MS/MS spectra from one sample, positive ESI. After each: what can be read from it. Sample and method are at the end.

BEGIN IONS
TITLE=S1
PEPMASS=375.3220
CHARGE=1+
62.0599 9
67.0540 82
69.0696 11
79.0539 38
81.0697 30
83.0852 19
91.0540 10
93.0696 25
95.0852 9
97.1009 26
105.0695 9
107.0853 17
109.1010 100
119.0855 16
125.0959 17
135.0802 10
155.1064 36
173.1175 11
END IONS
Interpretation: Small ions: 155.1064 C9H15O2+, 135.0802 C9H11O+, 125.0959 C8H13O+, 119.0855 C9H11+, 109.1010 C8H13+, 107.0853 C8H11+, 105.0695 C8H9+, 97.1009 C7H13+, 95.0852 C7H11+, 93.0696 C7H9+, 91.0540 C7H7+, 83.0852 C6H11+, 81.0697 C6H9+, 79.0539 C6H7+, 69.0696 C5H9+, 67.0540 C5H7+, 62.0599 C2H8NO+. Candidate ion formulas, none certain: C20H43N2O4+ 0.39. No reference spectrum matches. Retention 13.5 min.

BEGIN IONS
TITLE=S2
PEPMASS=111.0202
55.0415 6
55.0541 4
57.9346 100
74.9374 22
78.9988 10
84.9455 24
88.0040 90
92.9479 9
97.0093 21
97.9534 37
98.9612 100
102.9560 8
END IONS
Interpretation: Reads as inorganic or metal-containing ion. Retention 13.5 min.

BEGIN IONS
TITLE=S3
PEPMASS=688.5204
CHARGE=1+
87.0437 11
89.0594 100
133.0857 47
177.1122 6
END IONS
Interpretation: Ion C34H74NO12+, likely [M+NH4]+ of C34H70O12; structure open. Likely class: Organooxygen compounds. Retention 13.5 min.
Peak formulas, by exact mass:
87.0437 C4H7O2+
89.0594 C4H9O2+
133.0857 C6H13O3+
177.1122 C8H17O4+
Possible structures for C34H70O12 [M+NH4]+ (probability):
CCCCCCCCCCCCOCCOCCOCCOCCOCCOCCOCCOCCOCCOCCOCCO, p=32%
CCCCCCCCCCC(C)OCCOCCOCCOCCOCCOCCOCCOCCOCCOCCOCCO (in silico), p=4%
not listed, p=64%

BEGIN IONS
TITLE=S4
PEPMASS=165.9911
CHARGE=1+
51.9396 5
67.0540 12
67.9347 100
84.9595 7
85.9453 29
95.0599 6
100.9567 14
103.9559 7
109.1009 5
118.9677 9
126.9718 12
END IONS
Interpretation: Reads as inorganic or metal-containing ion. Retention 13.5 min.

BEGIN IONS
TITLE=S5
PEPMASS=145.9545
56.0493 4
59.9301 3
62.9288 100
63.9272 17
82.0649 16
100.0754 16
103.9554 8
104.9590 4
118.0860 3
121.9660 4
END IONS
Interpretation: No formula scored well. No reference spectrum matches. Retention 13.5 min.

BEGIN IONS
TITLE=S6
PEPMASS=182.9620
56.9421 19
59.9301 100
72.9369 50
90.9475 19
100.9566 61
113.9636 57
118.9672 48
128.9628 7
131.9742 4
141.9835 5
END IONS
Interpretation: Reads as inorganic or metal-containing ion. Retention 13.5 min.

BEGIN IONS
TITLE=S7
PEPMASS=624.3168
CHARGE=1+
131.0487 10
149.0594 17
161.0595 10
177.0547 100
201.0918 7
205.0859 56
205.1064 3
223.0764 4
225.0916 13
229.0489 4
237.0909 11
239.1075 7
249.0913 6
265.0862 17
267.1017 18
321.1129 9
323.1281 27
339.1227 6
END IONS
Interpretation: Ion formula probably C35H46NO9+. Retention 13.5 min.
Peak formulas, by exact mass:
131.0487 C9H7O+
149.0594 C9H9O2+
161.0595 C10H9O2+
177.0547 C10H9O3+
205.0859 C12H13O3+
237.0909 C16H13O2+
249.0913 C17H13O2+
265.0862 C17H13O3+
267.1017 C17H15O3+
323.1281 C20H19O4+
339.1227 C20H19O5+

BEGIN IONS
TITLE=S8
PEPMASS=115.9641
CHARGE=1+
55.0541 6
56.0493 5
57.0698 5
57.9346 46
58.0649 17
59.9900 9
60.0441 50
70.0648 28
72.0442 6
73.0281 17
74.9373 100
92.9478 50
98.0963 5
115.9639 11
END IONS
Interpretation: Probably not a sample metabolite as such: nickel adduct ion, NiC2H4NO+. Retention 13.6 min.

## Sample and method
Source: Piper
Mass spectrometer: Orbitrap ID-X
Preparation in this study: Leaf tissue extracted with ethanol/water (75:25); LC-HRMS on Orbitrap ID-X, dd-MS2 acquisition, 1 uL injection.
Study design: Twenty-seven Piper species were profiled by untargeted LC-HRMS to survey their chemistry, especially alkaloids. Leaf extracts were analysed in data-dependent acquisition mode. Each run is a different species.
Method: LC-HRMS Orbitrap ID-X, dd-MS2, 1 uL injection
Material: leaf
Extract: ethanol/water 75:25
Data set: Piper Plants LC-HRMS Screening
Keywords: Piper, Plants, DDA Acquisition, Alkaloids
